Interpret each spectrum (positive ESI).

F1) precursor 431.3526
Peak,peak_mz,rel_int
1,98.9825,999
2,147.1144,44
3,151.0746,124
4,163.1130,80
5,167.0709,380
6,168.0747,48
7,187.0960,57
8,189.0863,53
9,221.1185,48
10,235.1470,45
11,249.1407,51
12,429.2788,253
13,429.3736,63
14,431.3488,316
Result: Best ion formula, uncertain: C28H47O3+. This scan alone may not settle the call. Some main peaks are unassigned, so the spectrum may be mixed. RT = 552 s

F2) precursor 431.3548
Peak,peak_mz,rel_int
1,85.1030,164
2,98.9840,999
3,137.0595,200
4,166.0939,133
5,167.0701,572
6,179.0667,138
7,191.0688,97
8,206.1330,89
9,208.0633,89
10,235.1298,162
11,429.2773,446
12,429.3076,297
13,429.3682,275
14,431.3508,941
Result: Best ion formula, uncertain: C28H47O3+. This scan alone may not settle the call. Some main peaks are unassigned, so the spectrum may be mixed. RT = 553 s

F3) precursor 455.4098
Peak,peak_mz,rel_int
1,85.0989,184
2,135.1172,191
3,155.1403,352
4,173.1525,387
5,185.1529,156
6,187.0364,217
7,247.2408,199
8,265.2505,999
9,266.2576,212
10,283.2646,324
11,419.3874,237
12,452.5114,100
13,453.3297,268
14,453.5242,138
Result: Best ion formula, uncertain: C28H55O4+. This scan alone may not settle the call. RT = 549 s

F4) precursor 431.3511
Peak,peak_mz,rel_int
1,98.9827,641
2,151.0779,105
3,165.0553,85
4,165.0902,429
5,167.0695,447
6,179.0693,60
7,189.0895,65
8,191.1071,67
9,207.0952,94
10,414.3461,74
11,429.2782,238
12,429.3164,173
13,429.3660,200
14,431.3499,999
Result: Fragment formulas: 189.0895 C12H13O2+, 179.0693 C10H11O3+, 167.0695 C9H11O3+, 165.0902 C10H13O2+. Best ion formula, uncertain: C28H47O3+. RT = 552 s

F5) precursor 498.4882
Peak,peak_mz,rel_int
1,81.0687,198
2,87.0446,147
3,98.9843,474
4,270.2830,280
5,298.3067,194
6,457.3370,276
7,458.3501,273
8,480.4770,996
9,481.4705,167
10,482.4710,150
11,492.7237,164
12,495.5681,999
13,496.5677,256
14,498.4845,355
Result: Peaks explained: 480.4770 C31H62NO2+, 81.0687 C6H9+. Best ion formula, uncertain: C31H64NO3+. Some main peaks are unassigned, so the spectrum may be mixed. RT = 551 s

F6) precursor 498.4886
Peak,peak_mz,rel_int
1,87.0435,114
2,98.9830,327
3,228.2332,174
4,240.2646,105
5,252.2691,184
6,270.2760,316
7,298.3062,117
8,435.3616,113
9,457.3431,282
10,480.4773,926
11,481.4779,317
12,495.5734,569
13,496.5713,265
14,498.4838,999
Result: Composition C31H64NO3+; not identified further. This scan alone may not settle the call. RT = 550 s

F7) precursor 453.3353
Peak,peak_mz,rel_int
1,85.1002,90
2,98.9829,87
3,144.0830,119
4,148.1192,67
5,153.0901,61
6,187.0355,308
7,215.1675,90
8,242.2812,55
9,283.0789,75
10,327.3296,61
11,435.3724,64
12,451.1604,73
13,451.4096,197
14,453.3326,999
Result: Composition C30H45O3+; not identified further. This scan alone may not settle the call. RT = 553 s

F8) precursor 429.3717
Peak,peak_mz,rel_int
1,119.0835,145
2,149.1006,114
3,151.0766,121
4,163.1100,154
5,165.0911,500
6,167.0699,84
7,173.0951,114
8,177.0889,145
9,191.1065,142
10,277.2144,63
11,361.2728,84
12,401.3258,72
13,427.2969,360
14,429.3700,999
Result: Fragments: 177.0889 C11H13O2+, 163.1100 C11H15O+. Best ion formula, uncertain: C29H49O2+. RT = 547 s

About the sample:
Source: Homo sapiens
MS platform: maXis impact HD
This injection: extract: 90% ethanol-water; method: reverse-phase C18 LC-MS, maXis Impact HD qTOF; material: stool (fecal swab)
Dataset: American Gut Phase 1 - Metabolomics
